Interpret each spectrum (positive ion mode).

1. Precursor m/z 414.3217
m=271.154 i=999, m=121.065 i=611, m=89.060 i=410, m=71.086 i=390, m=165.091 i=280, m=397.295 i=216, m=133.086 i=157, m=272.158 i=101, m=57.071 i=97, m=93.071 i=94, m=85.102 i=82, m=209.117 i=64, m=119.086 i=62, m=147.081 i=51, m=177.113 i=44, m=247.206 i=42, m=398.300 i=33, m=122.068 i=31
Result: C23H44NO5+; most likely C23H40O5 as [M+NH4]+. No structure assigned. Confidence 0.98. Retention time: 90 s.
Candidates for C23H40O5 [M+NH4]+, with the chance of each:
- CCCCCCC(C)(C)c1ccc(OCCOCCOCCOCCO)cc1, p=30%
- something else, p=70%
Fragment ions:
- 57.071 C4H9+
- 71.086 C5H11+
- 85.102 C6H13+
- 93.071 C7H9+
- 119.086 C9H11+
- 121.065 C8H9O+
- 147.081 C10H11O+
- 165.091 C10H13O2+
- 209.117 C12H17O3+
- 271.154 C14H23O5+
- 397.295 C23H41O5+ (loss of NH3)

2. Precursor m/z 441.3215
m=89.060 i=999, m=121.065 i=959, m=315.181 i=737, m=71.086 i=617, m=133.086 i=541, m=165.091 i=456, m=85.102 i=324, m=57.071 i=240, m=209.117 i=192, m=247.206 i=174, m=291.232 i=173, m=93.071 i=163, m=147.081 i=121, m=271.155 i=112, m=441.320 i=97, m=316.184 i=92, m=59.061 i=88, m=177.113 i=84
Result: [M+H]+ of C25H44O6; a weak lead is CCCCCCC(C)(C)c1ccc(OCCOCCOCCOCCOCCO)cc1 or something close to it. Confidence 0.51. Retention time: 90 s.
Candidates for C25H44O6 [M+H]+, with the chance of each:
- CCCCCCC(C)(C)c1ccc(OCCOCCOCCOCCOCCO)cc1, p=19%
- CCCCCCCCCc1ccc(OCCOCCOCCOCCOCCO)cc1, p=13%
- something else, p=68%
Fragment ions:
- 57.071 C4H9+
- 71.086 C5H11+
- 85.102 C6H13+
- 93.071 C7H9+
- 121.065 C8H9O+
- 147.081 C10H11O+
- 165.091 C10H13O2+
- 209.117 C12H17O3+
- 247.206 C17H27O+
- 271.155 C14H23O5+
- 291.232 C19H31O2+
- 315.181 C16H27O6+
- 441.320 C25H45O6+ precursor

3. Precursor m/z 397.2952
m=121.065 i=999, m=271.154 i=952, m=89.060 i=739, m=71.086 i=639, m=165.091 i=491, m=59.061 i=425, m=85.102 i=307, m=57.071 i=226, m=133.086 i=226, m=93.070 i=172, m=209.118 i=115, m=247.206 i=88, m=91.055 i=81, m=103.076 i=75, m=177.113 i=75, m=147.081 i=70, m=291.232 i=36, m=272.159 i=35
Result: [M+H]+ of C23H40O5; a weak lead is nonoxynol 4, CCCCCCCCCc1ccc(OCCOCCOCCOCCO)cc1 or something close to it. Confidence 0.51. Retention time: 91 s.
Candidates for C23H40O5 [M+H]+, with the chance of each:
- CCCCCCC(C)(C)c1ccc(OCCOCCOCCOCCO)cc1, p=8%
- nonoxynol 4, CCCCCCCCCc1ccc(OCCOCCOCCOCCO)cc1, p=7%
- something else, p=85%
Fragment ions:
- 57.071 C4H9+
- 71.086 C5H11+
- 85.102 C6H13+
- 91.055 C7H7+
- 93.070 C7H9+
- 103.076 C5H11O2+
- 121.065 C8H9O+
- 147.081 C10H11O+
- 165.091 C10H13O2+
- 209.118 C12H17O3+
- 247.206 C17H27O+
- 271.154 C14H23O5+

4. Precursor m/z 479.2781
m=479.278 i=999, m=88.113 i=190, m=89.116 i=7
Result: Ion formula C25H44KO6+; adduct and structure open. This ion alone may not settle the call. Retention time: 92 s.

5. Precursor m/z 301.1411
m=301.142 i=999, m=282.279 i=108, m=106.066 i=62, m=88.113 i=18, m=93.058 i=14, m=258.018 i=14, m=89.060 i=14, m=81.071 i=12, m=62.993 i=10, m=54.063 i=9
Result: Best ion formula, uncertain: C16H22NaO4+. A better scan would help confirm this. Retention time: 93 s.

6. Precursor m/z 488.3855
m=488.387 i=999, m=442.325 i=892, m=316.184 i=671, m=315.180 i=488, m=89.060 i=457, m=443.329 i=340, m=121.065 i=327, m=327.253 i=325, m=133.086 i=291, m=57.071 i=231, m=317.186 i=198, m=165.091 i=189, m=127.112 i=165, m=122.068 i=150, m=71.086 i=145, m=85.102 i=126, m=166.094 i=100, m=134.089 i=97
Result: Small ions: 127.112 C8H15O+, 121.065 C8H9O+, 89.060 C4H9O2+, 85.102 C6H13+, 71.086 C5H11+, 57.071 C4H9+. Retention time: 93 s.

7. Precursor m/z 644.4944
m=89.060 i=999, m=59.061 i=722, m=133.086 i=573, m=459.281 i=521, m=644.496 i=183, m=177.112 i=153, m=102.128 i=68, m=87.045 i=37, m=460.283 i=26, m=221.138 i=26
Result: C32H70NO11+; most likely C32H66O11 as [M+NH4]+. No structure assigned. Confidence 0.86. Retention time: 93 s.
Candidates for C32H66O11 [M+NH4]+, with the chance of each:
- CCCCCCCCCCCCOCCOCCOCCOCCOCCOCCOCCOCCOCCOCCO, p=37%
- CC(C)CC(C)CC(CC(C)C)OCCOCCOCCOCCOCCOCCOCCOCCOCCOCCO, p=6%
- CCCCCCCCCCC(C)OCCOCCOCCOCCOCCOCCOCCOCCOCCOCCO (in silico), p=4%
- something else, p=53%
Fragment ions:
- 89.060 C4H9O2+
- 133.086 C6H13O3+
- 177.112 C8H17O4+
- 459.281 C20H43O11+
- 644.496 C32H70NO11+ precursor

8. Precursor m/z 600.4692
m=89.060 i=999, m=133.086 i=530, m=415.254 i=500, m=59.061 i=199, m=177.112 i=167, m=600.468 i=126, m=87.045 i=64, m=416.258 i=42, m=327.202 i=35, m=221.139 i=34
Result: Likely Polidocanol, CCCCCCCCCCCCOCCOCCOCCOCCOCCOCCOCCOCCOCCO or a close isomer (C30H62O10, [M+NH4]+). Class: Organooxygen compounds. Confidence 0.85. Retention time: 94 s.
Candidates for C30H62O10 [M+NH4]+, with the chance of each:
- Polidocanol, CCCCCCCCCCCCOCCOCCOCCOCCOCCOCCOCCOCCOCCO, p=85%
- something else, p=15%
Fragment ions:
- 87.045 C4H7O2+
- 89.060 C4H9O2+
- 133.086 C6H13O3+
- 177.112 C8H17O4+
- 415.254 C18H39O10+
- 600.468 C30H66NO10+ precursor

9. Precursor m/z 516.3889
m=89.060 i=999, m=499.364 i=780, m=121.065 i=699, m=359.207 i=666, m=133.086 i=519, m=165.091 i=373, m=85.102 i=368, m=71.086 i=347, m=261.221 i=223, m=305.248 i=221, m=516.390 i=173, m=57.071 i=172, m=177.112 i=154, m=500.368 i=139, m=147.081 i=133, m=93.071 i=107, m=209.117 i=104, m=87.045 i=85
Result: [M+NH4]+ of C28H50O7; a weak lead is CCCCCCCCCCc1ccc(OCCOCCOCCOCCOCCOCCO)cc1 or something close to it. Confidence 0.52. Retention time: 95 s.
Candidates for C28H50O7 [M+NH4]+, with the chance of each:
- CCCCCCCCCCc1ccc(OCCOCCOCCOCCOCCOCCO)cc1, p=30%
- CCCCCCCC(C)(C)c1ccc(OCCOCCOCCOCCOCCOCCO)cc1 (in silico), p=3%
- something else, p=67%
Fragment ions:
- 57.071 C4H9+
- 71.086 C5H11+
- 85.102 C6H13+
- 87.045 C4H7O2+
- 93.071 C7H9+
- 121.065 C8H9O+
- 147.081 C10H11O+
- 165.091 C10H13O2+
- 209.117 C12H17O3+
- 261.221 C18H29O+
- 359.207 C18H31O7+
- 499.364 C28H51O7+ (loss of NH3)
- 516.390 C28H54NO7+ precursor

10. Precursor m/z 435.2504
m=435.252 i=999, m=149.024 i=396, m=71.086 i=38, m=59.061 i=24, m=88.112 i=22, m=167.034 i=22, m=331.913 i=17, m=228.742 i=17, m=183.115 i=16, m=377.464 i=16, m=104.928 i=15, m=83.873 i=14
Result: Small ions: 88.112 C5H14N+, 71.086 C5H11+, 59.061 C2H7N2+. Retention time: 95 s.

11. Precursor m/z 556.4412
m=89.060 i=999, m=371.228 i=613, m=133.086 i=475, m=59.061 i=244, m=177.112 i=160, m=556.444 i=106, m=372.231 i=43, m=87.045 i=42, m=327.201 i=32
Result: Likely Octaethylene glycol monododecyl ether, CCCCCCCCCCCCOCCOCCOCCOCCOCCOCCOCCOCCO or a close isomer (C28H58O9, [M+NH4]+). Confidence 0.71. Retention time: 95 s.
Candidates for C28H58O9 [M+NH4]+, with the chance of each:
- Octaethylene glycol monododecyl ether, CCCCCCCCCCCCOCCOCCOCCOCCOCCOCCOCCOCCO, p=71%
- something else, p=29%
Fragment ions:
- 87.045 C4H7O2+
- 89.060 C4H9O2+
- 133.086 C6H13O3+
- 177.112 C8H17O4+
- 371.228 C16H35O9+
- 556.444 C28H62NO9+ precursor

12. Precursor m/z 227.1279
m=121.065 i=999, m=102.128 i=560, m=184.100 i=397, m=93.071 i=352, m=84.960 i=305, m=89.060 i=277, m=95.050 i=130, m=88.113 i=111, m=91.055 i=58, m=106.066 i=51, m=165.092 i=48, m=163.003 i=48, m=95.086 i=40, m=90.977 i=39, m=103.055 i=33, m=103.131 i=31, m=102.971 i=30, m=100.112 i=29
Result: Tentatively 2-[2-(2-phenoxyethoxy)ethoxy]ethanol, OCCOCCOCCOc1ccccc1 (C12H18O4, [M+H]+). Confidence 0.54. Retention time: 97 s.
Candidates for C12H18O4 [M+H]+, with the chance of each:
- 2-[2-(2-phenoxyethoxy)ethoxy]ethanol, OCCOCCOCCOc1ccccc1, p=54%
- something else, p=46%
Fragment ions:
- 89.060 C4H9O2+
- 91.055 C7H7+
- 93.071 C7H9+
- 95.050 C6H7O+
- 95.086 C7H11+
- 121.065 C8H9O+
- 165.092 C10H13O2+ (loss of C2H6O2)

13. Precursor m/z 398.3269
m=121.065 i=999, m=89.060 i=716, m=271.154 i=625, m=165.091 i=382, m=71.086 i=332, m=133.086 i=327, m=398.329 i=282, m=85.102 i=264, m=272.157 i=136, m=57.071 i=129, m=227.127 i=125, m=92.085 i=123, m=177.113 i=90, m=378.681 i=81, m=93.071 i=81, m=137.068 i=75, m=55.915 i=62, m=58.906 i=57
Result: C23H44NO4+; most likely C23H40O4 as [M+NH4]+. No structure assigned. Class: Phenol ethers. Confidence 0.85. Retention time: 98 s.
Fragment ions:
- 57.071 C4H9+
- 71.086 C5H11+
- 85.102 C6H13+
- 93.071 C7H9+
- 121.065 C8H9O+
- 165.091 C10H13O2+
- 398.329 C23H44NO4+ precursor

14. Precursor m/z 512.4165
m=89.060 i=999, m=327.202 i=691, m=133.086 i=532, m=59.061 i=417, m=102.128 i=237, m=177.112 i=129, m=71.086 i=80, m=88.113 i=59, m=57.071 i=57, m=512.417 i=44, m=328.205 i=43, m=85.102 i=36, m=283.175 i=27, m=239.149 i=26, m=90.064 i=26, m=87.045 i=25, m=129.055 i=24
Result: Best ion formula, uncertain: C26H58NO8+. Confidence 0.82. Retention time: 98 s.
Fragment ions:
- 57.071 C4H9+
- 71.086 C5H11+
- 89.060 C4H9O2+
- 133.086 C6H13O3+
- 177.112 C8H17O4+
- 327.202 C14H31O8+
- 512.417 C26H58NO8+ precursor

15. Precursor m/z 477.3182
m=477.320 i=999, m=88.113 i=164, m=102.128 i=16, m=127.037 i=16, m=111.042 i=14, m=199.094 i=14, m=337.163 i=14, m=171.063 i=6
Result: Best ion formula, uncertain: C26H46NaO6+. This ion alone may not settle the call. Retention time: 99 s.

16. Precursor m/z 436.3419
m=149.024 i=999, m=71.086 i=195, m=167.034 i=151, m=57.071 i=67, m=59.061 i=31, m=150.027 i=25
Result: C26H46NO4+; most likely C26H42O4 as [M+NH4]+. No structure assigned. Confidence 0.93. Retention time: 100 s.
Candidates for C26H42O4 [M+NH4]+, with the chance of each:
- Dinonyl phthalate, CCCCCCCCCOC(=O)c1ccccc1C(=O)OCCCCCCCCC, p=11%
- Octyl decyl phthalate, CCCCCCCCCCOC(=O)c1ccccc1C(=O)OCCCCCCCC, p=5%
- 1-O-heptyl 2-O-undecyl benzene-1,2-dicarboxylate, CCCCCCCCCCCOC(=O)c1ccccc1C(=O)OCCCCCCC, p=4%
- bis(2-ethylheptyl) benzene-1,2-dicarboxylate, CCCCCC(CC)COC(=O)c1ccccc1C(=O)OCC(CC)CCCCC, p=3%
- something else, p=77%
Fragment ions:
- 57.071 C4H9+
- 71.086 C5H11+
- 149.024 C8H5O3+
- 167.034 C8H7O4+

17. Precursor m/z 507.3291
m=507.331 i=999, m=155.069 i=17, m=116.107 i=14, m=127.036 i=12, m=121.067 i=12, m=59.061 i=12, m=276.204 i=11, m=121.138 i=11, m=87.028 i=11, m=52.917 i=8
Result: Ion formula C27H48NaO7+; adduct and structure open. A better scan would help confirm this. Retention time: 100 s.

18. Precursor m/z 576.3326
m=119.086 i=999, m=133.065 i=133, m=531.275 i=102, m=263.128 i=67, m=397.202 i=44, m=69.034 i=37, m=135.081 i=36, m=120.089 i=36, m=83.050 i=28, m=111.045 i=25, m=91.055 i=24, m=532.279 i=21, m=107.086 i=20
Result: Neutral losses: C2H7N to 531.275. Tentative formulas, best first: C35H46NO6+ (89% of fragment height). Under C35H46NO6+: fragments: 531.275 C33H39O6+, 397.202 C24H29O5+, 263.128 C15H19O4+, 133.065 C9H9O+, 119.086 C9H11+. Retention time: 102 s.

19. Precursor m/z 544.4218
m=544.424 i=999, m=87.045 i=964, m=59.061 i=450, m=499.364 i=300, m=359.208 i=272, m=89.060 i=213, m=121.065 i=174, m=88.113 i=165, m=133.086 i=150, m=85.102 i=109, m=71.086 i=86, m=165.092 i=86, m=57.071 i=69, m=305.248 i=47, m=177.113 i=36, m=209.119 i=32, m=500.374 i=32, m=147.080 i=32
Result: C30H58NO7+; most likely C30H54O7 as [M+NH4]+. No structure assigned. Confidence 0.86. Retention time: 103 s.
Fragment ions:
- 57.071 C4H9+
- 71.086 C5H11+
- 85.102 C6H13+
- 87.045 C4H7O2+
- 121.065 C8H9O+
- 165.092 C10H13O2+
- 359.208 C18H31O7+
- 499.364 C28H51O7+ (loss of C2H7N)
- 544.424 C30H58NO7+ precursor

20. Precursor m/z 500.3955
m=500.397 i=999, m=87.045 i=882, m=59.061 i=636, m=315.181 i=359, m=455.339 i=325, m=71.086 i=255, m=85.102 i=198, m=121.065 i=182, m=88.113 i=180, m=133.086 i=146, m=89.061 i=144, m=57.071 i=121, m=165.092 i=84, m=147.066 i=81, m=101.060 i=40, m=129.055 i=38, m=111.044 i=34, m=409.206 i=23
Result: Best ion formula, uncertain: C28H54NO6+. The call may need more than this one scan. Confidence 0.60. Retention time: 105 s.
Fragment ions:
- 57.071 C4H9+
- 71.086 C5H11+
- 85.102 C6H13+
- 87.045 C4H7O2+
- 101.060 C5H9O2+
- 121.065 C8H9O+
- 129.055 C6H9O3+
- 147.066 C6H11O4+
- 165.092 C10H13O2+
- 315.181 C16H27O6+
- 455.339 C26H47O6+ (loss of C2H7N)
- 500.397 C28H54NO6+ precursor

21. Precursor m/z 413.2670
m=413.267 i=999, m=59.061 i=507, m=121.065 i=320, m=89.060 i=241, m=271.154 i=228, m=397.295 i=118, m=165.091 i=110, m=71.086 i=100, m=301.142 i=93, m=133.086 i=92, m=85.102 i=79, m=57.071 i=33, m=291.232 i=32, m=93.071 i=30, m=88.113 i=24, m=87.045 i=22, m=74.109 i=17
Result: Small ions: 121.065 C8H9O+, 93.071 C7H9+, 89.060 C4H9O2+, 85.102 C6H13+, 71.086 C5H11+, 59.061 C2H7N2+, 57.071 C4H9+. Retention time: 105 s.

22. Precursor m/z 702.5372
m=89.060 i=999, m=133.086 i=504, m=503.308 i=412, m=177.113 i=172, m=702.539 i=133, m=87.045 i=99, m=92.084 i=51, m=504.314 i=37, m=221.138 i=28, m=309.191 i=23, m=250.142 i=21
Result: Best ion formula, uncertain: C35H76NO12+. Confidence 0.58. Retention time: 105 s.
Candidates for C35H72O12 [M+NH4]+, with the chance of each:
- CCCCCCCCCCCCCOCCOCCOCCOCCOCCOCCOCCOCCOCCOCCOCCO, p=41%
- something else, p=59%
Fragment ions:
- 87.045 C4H7O2+
- 89.060 C4H9O2+
- 133.086 C6H13O3+
- 177.113 C8H17O4+
- 503.308 C22H47O12+
- 702.539 C35H76NO12+ precursor

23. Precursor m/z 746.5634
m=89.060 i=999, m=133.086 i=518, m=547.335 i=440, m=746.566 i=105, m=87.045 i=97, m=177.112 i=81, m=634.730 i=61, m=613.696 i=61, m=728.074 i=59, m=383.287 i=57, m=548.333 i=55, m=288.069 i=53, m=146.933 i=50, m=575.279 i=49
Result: Best ion formula, uncertain: C37H80NO13+. Confidence 0.66. Retention time: 105 s.
Candidates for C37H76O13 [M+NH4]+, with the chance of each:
- CCCCCCCCCCCCCOCCOCCOCCOCCOCCOCCOCCOCCOCCOCCOCCOCCO, p=16%
- CCCCCCCCCCCC(C)OCCOCCOCCOCCOCCOCCOCCOCCOCCOCCOCCOCCO (in silico), p=6%
- something else, p=78%
Fragment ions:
- 87.045 C4H7O2+
- 89.060 C4H9O2+
- 133.086 C6H13O3+
- 177.112 C8H17O4+
- 547.335 C24H51O13+
- 746.566 C37H80NO13+ precursor

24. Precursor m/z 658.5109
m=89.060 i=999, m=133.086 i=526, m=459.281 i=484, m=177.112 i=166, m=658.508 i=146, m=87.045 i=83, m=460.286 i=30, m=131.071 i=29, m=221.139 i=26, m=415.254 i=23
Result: C33H72NO11+; most likely C33H68O11 as [M+NH4]+. No structure assigned. Confidence 0.78. Retention time: 106 s.
Candidates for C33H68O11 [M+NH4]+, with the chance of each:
- C13-Alcohol-10-ethoxylate, CCCCCCCCCCCCCOCCOCCOCCOCCOCCOCCOCCOCCOCCOCCO, p=23%
- CCCCCCCCCCCC(C)OCCOCCOCCOCCOCCOCCOCCOCCOCCOCCO, p=20%
- CC(C)CCCCCCCCCCOCCOCCOCCOCCOCCOCCOCCOCCOCCOCCO, p=5%
- something else, p=52%
Fragment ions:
- 87.045 C4H7O2+
- 89.060 C4H9O2+
- 133.086 C6H13O3+
- 177.112 C8H17O4+
- 459.281 C20H43O11+
- 658.508 C33H72NO11+ precursor

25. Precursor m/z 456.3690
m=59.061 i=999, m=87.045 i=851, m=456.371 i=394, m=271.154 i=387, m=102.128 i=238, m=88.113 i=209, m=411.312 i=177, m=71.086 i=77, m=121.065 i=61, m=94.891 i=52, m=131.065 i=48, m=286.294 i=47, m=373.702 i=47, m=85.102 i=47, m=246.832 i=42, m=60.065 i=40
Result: Best ion formula, uncertain: C26H50NO5+. A better scan would help confirm this. Confidence 0.72. Retention time: 109 s.
Candidates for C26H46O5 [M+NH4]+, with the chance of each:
- CCCCCCCCc1ccc(OCCOCCOCCOCCOCCCC)cc1, p=12%
- something else, p=88%
Fragment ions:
- 71.086 C5H11+
- 85.102 C6H13+
- 87.045 C4H7O2+
- 88.113 C5H14N+
- 102.128 C6H16N+
- 121.065 C8H9O+
- 271.154 C14H23O5+
- 411.312 C24H43O5+ (loss of C2H7N)
- 456.371 C26H50NO5+ precursor

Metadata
Species: Homo sapiens
Material: plasma
Method: positive mode (ESI+)
Extract: chloroform/methanol (2:1)
Dataset: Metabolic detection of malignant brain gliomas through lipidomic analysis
